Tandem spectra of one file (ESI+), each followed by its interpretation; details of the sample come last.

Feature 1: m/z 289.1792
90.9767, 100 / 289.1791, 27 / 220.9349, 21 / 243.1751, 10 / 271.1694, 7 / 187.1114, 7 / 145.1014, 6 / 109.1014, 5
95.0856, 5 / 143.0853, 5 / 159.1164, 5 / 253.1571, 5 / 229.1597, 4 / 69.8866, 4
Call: Composition C18H25O3+; not identified further. This scan alone may not settle the call. Much of the strong signal is not assigned to this ion. Retention time: 272 s.

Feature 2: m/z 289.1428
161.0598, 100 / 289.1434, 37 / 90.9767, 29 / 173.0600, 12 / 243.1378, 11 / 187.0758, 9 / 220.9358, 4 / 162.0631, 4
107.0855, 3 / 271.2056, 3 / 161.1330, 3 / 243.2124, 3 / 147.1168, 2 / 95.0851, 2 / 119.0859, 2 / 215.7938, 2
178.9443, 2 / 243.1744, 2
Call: Ion C17H21O4+, likely [M+H]+ of C17H20O4; structure open. (p = 0.76). Retention time: 262 s.
Annotated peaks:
  289.1434 precursor
  243.1378 C16H19O2+
  187.0758 C12H11O2+
  173.0600 C11H9O2+
  161.0598 C10H9O2+
Ranked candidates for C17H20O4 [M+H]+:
  CC1(C(=O)O)CCCC2(C)c3ccc(O)cc3C(=O)CC12 0.38
  not listed 0.62

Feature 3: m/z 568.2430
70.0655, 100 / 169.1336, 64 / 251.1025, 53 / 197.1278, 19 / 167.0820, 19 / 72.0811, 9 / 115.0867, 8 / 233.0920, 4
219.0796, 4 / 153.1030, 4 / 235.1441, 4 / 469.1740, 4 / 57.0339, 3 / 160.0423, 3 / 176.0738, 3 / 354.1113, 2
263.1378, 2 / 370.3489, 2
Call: Candidate ion formulas, none certain: C33H34N3O6+ 0.09. Small ions: 115.0867 C5H11N2O+, 72.0811 C4H10N+, 70.0655 C4H8N+. Commonly read as 70.0655 (proline immonium), though other structures fit. Retention time: 272 s.

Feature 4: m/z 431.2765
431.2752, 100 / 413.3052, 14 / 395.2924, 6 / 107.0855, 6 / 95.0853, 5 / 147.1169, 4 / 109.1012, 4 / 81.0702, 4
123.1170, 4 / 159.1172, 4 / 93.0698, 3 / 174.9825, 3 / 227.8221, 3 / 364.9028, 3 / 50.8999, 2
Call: Composition C24H40NaO5+; not identified further. This scan alone may not settle the call. (p = 0.97). Retention time: 262 s.
Annotated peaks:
  431.2752 precursor
  159.1172 C12H15+
  147.1169 C11H15+
  123.1170 C9H15+
  109.1012 C8H13+
  107.0855 C8H11+
  95.0853 C7H11+
  93.0698 C7H9+
  81.0702 C6H9+

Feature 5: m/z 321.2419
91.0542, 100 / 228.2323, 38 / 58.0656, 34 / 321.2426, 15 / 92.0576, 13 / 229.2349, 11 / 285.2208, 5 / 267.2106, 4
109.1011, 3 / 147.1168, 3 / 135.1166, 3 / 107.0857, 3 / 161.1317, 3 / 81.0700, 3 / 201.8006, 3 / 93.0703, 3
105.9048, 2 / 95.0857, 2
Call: Ion C20H33O3+, likely [M+H]+ of C20H32O3; structure open. (p = 0.73). Retention time: 263 s.
Annotated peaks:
  321.2426 precursor
  285.2208 C20H29O+
  267.2106 C20H27+
  91.0542 C7H7+
Ranked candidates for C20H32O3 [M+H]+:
  C=C1C2CCC3C4(C)CC(O)CC(C)(C)C4C(O)CC3(C2)C1O 0.06
  16,17-dihydroxykauran-3-one, CC1(C)C(=O)CCC2(C)C3CCC4CC3(CCC12)CC4(O)CO 0.04
  not listed 0.90

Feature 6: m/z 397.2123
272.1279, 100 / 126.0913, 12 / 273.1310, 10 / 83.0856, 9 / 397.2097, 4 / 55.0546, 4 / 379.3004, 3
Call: Ion formula probably C23H29N2O4+. (p = 0.67). Retention time: 266 s.
Annotated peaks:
  397.2097 precursor
  272.1279 C16H18NO3+
  126.0913 C7H12NO+
  83.0856 C6H11+

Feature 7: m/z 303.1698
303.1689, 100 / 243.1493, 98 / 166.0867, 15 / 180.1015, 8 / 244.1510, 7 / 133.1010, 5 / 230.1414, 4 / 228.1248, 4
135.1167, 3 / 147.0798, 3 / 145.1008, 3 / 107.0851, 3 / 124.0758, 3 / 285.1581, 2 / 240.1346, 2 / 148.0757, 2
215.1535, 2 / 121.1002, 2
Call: Tentatively CCC1=C(C)C(=O)NC1=Cc1[nH]c(C)c(CCC(=O)O)c1C or a related isomer (C17H22N2O3, [M+H]+). (p = 0.51). Retention time: 272 s.
Annotated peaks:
  303.1689 precursor
  243.1493 C15H19N2O+
  180.1015 C10H14NO2+
  166.0867 C9H12NO2+
  133.1010 C10H13+
Ranked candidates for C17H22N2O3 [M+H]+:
  CCC1=C(C)C(=O)NC1=Cc1[nH]c(C)c(CCC(=O)O)c1C 0.29
  CCC1=C(CC)C(=Cc2[nH]cc(CCC(=O)O)c2C)NC1=O 0.05
  CCC1=C(C)C(=O)NC1=Cc1cc(C)c(CCCC(=O)O)[nH]1 0.04
  not listed 0.62

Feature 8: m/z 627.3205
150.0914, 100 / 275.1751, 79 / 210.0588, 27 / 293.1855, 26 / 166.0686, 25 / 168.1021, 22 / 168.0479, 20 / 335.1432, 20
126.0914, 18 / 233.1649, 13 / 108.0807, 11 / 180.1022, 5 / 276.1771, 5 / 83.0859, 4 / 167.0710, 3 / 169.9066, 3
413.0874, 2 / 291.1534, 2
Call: Ion formula probably C33H47N4O6S+. (p = 0.81). Retention time: 278 s.
Annotated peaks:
  293.1855 C16H25N2O3+
  275.1751 C16H23N2O2+
  233.1649 C14H21N2O+
  210.0588 C10H12NO2S+
  180.1022 C10H14NO2+
  168.1021 C9H14NO2+
  168.0479 C8H10NOS+
  166.0686 C9H12NS+
  150.0914 C9H12NO+
  126.0914 C7H12NO+
  108.0807 C7H10N+
  83.0859 C6H11+

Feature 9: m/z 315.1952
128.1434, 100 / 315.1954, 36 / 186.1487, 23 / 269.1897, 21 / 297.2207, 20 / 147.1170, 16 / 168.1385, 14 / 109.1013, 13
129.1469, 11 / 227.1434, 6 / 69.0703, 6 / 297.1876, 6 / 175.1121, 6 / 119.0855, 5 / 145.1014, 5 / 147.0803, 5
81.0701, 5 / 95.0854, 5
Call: Composition C20H27O3+; not identified further. Much of the strong signal is not assigned to this ion. Retention time: 268 s.

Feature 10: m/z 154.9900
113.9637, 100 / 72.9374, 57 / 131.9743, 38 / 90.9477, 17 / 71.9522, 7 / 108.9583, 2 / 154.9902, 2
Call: Likely inorganic or metal-containing ion. (p = 0.80). Retention time: 263 s.

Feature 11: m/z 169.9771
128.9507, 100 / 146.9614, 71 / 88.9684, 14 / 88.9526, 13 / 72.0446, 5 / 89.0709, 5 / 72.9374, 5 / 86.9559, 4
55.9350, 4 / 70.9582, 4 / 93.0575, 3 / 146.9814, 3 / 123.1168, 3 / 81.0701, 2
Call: Likely inorganic or metal-containing ion. (p = 0.80). Retention time: 278 s.

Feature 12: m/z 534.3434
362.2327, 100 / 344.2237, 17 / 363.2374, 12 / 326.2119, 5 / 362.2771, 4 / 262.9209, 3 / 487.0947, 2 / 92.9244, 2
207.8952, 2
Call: Candidate ion formulas, none certain: C30H48NO7+ 0.30. Retention time: 268 s.

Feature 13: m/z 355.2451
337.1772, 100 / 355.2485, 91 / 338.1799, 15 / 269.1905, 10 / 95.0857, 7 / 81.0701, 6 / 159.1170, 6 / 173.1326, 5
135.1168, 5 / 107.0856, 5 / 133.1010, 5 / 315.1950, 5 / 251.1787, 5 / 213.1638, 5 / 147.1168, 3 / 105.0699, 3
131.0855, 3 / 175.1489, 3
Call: Small ions: 173.1326 C13H17+, 159.1170 C12H15+, 135.1168 C10H15+, 133.1010 C10H13+, 107.0856 C8H11+, 95.0857 C7H11+, 81.0701 C6H9+. Retention time: 275 s.

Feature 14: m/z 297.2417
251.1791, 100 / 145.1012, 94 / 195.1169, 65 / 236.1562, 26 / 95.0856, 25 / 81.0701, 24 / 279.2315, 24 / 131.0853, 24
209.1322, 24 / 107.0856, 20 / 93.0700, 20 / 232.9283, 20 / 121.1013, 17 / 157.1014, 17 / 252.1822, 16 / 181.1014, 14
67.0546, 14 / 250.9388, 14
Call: Composition C18H33O3+; not identified further. This scan alone may not settle the call. Retention time: 276 s.

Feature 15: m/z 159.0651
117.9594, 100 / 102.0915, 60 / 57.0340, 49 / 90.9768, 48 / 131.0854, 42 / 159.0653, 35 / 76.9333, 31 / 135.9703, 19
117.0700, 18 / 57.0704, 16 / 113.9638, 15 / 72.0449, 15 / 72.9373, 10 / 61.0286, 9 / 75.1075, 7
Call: Ion formula probably C7H11O4+. This scan alone may not settle the call. Retention time: 273 s.

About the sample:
Organism or sample type: Rattus norvegicus
MS platform: Q Exactive
Preparation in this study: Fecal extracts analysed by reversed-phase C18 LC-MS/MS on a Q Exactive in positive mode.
Treatment: control diet
Material: feces
Setting: normal light-dark cycle
Data set: ONR Primary - Rat - fecal
